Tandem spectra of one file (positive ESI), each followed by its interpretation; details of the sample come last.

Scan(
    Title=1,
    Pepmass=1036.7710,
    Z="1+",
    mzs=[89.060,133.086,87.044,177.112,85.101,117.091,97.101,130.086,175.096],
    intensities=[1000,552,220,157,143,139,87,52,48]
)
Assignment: C52H110NO18+; most likely C52H106O18 as [M+NH4]+. No structure assigned. RT = 12.5 min.
Candidates for C52H106O18 [M+NH4]+, with the chance of each: CCCCCCCCCCCCCCCCCCOCCOCCOCCOCCOCCOCCOCCOCCOCCOCCOCCOCCOCCOCCOCCOCCOCCO (48%); other (52%)
Fragment ions: 177.112 = C8H17O4+; 175.096 = C8H15O4+; 133.086 = C6H13O3+; 117.091 = C6H13O2+; 97.101 = C7H13+; 89.060 = C4H9O2+; 87.044 = C4H7O2+; 85.101 = C6H13+

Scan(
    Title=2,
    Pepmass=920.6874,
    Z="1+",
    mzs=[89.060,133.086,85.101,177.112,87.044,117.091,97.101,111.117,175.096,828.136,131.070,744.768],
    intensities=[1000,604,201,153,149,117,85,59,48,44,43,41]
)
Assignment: [M+NH4]+ of C46H94O16; a weak lead is CCCCCCCCCCCCCCCCOCCOCCOCCOCCOCCOCCOCCOCCOCCOCCOCCOCCOCCOCCOCCO or something close to it. RT = 11.8 min.
Candidates for C46H94O16 [M+NH4]+, with the chance of each: CCCCCCCCCCCCCCCCOCCOCCOCCOCCOCCOCCOCCOCCOCCOCCOCCOCCOCCOCCOCCO (37%); other (63%)
Fragment ions: 177.112 = C8H17O4+; 175.096 = C8H15O4+; 133.086 = C6H13O3+; 131.070 = C6H11O3+; 117.091 = C6H13O2+; 111.117 = C8H15+; 97.101 = C7H13+; 89.060 = C4H9O2+; 87.044 = C4H7O2+; 85.101 = C6H13+

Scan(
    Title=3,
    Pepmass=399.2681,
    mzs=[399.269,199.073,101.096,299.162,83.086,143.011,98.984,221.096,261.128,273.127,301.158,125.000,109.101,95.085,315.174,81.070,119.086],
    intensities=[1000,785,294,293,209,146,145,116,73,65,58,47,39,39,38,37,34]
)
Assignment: Small ions: 101.096 C6H13O+, 83.086 C6H11+. Formula: undetermined. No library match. RT = 12.0 min

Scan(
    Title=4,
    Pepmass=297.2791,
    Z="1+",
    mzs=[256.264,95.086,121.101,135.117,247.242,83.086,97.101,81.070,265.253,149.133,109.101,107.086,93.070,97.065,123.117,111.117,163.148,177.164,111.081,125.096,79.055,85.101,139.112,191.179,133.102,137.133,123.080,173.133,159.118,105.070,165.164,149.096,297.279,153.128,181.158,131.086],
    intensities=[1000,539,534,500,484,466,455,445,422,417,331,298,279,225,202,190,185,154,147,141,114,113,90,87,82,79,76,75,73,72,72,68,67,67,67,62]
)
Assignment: The ion is C19H37O2+. Likely class: Fatty Acyls. RT = 11.3 min.
Fragment ions: 297.279 = precursor; 265.253 = C18H33O+; 247.242 = C18H31+; 181.158 = C12H21O+; 165.164 = C12H21+; 163.148 = C12H19+; 153.128 = C10H17O+; 149.133 = C11H17+; 139.112 = C9H15O+; 137.133 = C10H17+; 135.117 = C10H15+; 133.102 = C10H13+; 125.096 = C8H13O+; 123.117 = C9H15+; 123.080 = C8H11O+; 121.101 = C9H13+; 111.117 = C8H15+; 111.081 = C7H11O+; 109.101 = C8H13+; 107.086 = C8H11+; 105.070 = C8H9+; 97.101 = C7H13+; 97.065 = C6H9O+; 95.086 = C7H11+; 93.070 = C7H9+; 85.101 = C6H13+; 83.086 = C6H11+; 81.070 = C6H9+; 79.055 = C6H7+

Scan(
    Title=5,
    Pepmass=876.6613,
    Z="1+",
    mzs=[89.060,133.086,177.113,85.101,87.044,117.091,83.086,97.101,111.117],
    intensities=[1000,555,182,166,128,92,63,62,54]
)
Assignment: [M+NH4]+ of C44H90O15; a weak lead is CCCCCCCCCCCCCCCCOCCOCCOCCOCCOCCOCCOCCOCCOCCOCCOCCOCCOCCOCCO or something close to it. Likely class: Organooxygen compounds. RT = 11.8 min.
Candidates for C44H90O15 [M+NH4]+, with the chance of each: CCCCCCCCCCCCCCCCOCCOCCOCCOCCOCCOCCOCCOCCOCCOCCOCCOCCOCCOCCO (43%); other (57%)
Fragment ions: 177.113 = C8H17O4+; 133.086 = C6H13O3+; 117.091 = C6H13O2+; 111.117 = C8H15+; 97.101 = C7H13+; 89.060 = C4H9O2+; 87.044 = C4H7O2+; 85.101 = C6H13+; 83.086 = C6H11+

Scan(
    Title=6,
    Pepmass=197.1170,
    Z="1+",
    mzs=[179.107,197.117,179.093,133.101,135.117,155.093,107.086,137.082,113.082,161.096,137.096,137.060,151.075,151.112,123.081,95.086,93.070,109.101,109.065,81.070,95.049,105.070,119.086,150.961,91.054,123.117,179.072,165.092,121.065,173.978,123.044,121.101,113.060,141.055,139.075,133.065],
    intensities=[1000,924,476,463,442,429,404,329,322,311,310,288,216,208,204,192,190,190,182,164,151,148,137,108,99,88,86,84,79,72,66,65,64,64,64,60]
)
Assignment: Likely Loliolide, CC1(C)CC(O)CC2(C)OC(=O)C=C12 or a close isomer (C11H16O3, [M+H]+). Likely class: Benzofurans. RT = 15.0 min.
Candidates for C11H16O3 [M+H]+, with the chance of each: Loliolide, CC1(C)CC(O)CC2(C)OC(=O)C=C12 (40%); other (60%)
Fragment ions: 197.117 = precursor; 179.107 = C11H15O2+; 165.092 = C10H13O2+; 161.096 = C11H13O+; 151.112 = C10H15O+; 151.075 = C9H11O2+; 141.055 = C7H9O3+; 139.075 = C8H11O2+; 137.096 = C9H13O+; 137.060 = C8H9O2+; 135.117 = C10H15+; 133.101 = C10H13+; 133.065 = C9H9O+; 123.117 = C9H15+; 123.081 = C8H11O+; 123.044 = C7H7O2+; 121.101 = C9H13+; 121.065 = C8H9O+; 119.086 = C9H11+; 113.060 = C6H9O2+; 109.101 = C8H13+; 109.065 = C7H9O+; 107.086 = C8H11+; 105.070 = C8H9+; 95.086 = C7H11+; 95.049 = C6H7O+; 93.070 = C7H9+; 91.054 = C7H7+; 81.070 = C6H9+

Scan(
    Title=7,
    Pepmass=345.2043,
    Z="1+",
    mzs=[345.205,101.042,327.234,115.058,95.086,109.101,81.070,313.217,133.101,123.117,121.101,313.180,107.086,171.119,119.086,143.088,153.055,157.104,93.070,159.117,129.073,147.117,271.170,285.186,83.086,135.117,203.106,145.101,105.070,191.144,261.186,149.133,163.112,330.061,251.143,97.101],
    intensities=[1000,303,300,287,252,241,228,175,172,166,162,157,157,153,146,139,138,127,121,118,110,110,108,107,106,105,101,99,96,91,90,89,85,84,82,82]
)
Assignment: Small ions: 163.112 C11H15O+, 159.117 C12H15+, 153.055 C8H9O3+, 149.133 C11H17+, 147.117 C11H15+, 145.101 C11H13+, 135.117 C10H15+, 133.101 C10H13+, 123.117 C9H15+, 121.101 C9H13+, 119.086 C9H11+, 109.101 C8H13+, 107.086 C8H11+, 105.070 C8H9+, 97.101 C7H13+, 95.086 C7H11+, 93.070 C7H9+, 83.086 C6H11+, 81.070 C6H9+. Formula: undetermined. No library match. RT = 10.8 min

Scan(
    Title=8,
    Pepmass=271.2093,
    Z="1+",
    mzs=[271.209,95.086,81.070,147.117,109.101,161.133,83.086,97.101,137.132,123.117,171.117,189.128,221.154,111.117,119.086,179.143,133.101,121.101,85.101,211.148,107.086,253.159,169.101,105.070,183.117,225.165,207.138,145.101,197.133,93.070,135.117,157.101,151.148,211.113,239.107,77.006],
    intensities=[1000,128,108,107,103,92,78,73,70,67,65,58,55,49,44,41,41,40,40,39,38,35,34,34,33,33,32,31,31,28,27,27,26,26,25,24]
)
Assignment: C16H31OS+; most likely C16H30OS as [M+H]+. No structure assigned. This scan alone may not settle the call. RT = 10.4 min.
Fragment ions: 271.209 = precursor; 179.143 = C12H19O+; 151.148 = C11H19+; 147.117 = C11H15+; 137.132 = C10H17+; 135.117 = C10H15+; 133.101 = C10H13+; 123.117 = C9H15+; 121.101 = C9H13+; 119.086 = C9H11+; 111.117 = C8H15+; 109.101 = C8H13+; 107.086 = C8H11+; 105.070 = C8H9+; 97.101 = C7H13+; 95.086 = C7H11+; 93.070 = C7H9+; 85.101 = C6H13+; 83.086 = C6H11+; 81.070 = C6H9+; 77.006 = C2H5OS+

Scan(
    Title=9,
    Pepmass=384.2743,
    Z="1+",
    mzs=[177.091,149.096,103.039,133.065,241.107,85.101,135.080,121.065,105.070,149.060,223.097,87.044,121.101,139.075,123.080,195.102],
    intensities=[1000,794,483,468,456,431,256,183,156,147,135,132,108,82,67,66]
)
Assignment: C21H38NO5+; most likely C21H34O5 as [M+NH4]+. No structure assigned. RT = 10.7 min.
Fragment ions: 241.107 = C12H17O5+; 195.102 = C11H15O3+; 177.091 = C11H13O2+; 149.096 = C10H13O+; 149.060 = C9H9O2+; 139.075 = C8H11O2+; 135.080 = C9H11O+; 133.065 = C9H9O+; 123.080 = C8H11O+; 121.101 = C9H13+; 121.065 = C8H9O+; 105.070 = C8H9+; 103.039 = C4H7O3+; 87.044 = C4H7O2+; 85.101 = C6H13+

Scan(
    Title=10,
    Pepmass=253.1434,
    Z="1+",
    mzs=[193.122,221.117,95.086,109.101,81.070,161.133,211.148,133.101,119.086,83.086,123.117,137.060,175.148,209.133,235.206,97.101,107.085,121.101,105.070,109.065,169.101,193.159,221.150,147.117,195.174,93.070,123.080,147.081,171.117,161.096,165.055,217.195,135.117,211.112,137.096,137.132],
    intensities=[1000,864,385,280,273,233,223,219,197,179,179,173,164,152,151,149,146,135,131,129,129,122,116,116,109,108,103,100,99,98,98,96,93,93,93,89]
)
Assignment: C14H21O4+; most likely C14H20O4 as [M+H]+. No structure assigned. RT = 10.6 min.
Fragment ions: 221.117 = C13H17O3+; 193.122 = C12H17O2+; 175.148 = C13H19+; 171.117 = C13H15+; 169.101 = C13H13+; 165.055 = C9H9O3+; 161.133 = C12H17+; 161.096 = C11H13O+; 147.117 = C11H15+; 147.081 = C10H11O+; 137.132 = C10H17+; 137.096 = C9H13O+; 137.060 = C8H9O2+; 135.117 = C10H15+; 133.101 = C10H13+; 123.117 = C9H15+; 123.080 = C8H11O+; 121.101 = C9H13+; 119.086 = C9H11+; 109.101 = C8H13+; 109.065 = C7H9O+; 107.085 = C8H11+; 105.070 = C8H9+; 97.101 = C7H13+; 95.086 = C7H11+; 93.070 = C7H9+; 83.086 = C6H11+; 81.070 = C6H9+

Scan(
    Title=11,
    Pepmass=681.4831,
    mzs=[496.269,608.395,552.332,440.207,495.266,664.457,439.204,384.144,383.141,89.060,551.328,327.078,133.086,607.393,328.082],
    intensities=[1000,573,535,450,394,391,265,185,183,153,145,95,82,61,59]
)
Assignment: Ion formula probably C42H67NO4P+. The selected precursor is its M+1 isotope peak. RT = 12.9 min

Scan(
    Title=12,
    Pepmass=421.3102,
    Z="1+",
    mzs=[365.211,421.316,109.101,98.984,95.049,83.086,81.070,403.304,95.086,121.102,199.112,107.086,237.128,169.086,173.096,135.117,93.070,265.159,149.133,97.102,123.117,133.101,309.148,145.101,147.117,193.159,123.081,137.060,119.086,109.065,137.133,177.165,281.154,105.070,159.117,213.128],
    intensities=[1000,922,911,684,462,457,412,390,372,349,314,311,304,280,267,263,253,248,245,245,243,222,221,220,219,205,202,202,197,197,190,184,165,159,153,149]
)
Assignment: Ion formula probably C29H41O2+. This ion alone may not settle the call. RT = 11.4 min.
Fragment ions: 281.154 = C19H21O2+; 265.159 = C19H21O+; 237.128 = C17H17O+; 213.128 = C15H17O+; 199.112 = C14H15O+; 193.159 = C13H21O+; 177.165 = C13H21+; 173.096 = C12H13O+; 159.117 = C12H15+; 149.133 = C11H17+; 147.117 = C11H15+; 145.101 = C11H13+; 137.133 = C10H17+; 137.060 = C8H9O2+; 135.117 = C10H15+; 133.101 = C10H13+; 123.117 = C9H15+; 123.081 = C8H11O+; 121.102 = C9H13+; 119.086 = C9H11+; 109.101 = C8H13+; 109.065 = C7H9O+; 107.086 = C8H11+; 105.070 = C8H9+; 97.102 = C7H13+; 95.086 = C7H11+; 95.049 = C6H7O+; 93.070 = C7H9+; 83.086 = C6H11+; 81.070 = C6H9+

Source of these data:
Source given for the study: environmental samples
Mass spectrometer: Q Exactive
Sample: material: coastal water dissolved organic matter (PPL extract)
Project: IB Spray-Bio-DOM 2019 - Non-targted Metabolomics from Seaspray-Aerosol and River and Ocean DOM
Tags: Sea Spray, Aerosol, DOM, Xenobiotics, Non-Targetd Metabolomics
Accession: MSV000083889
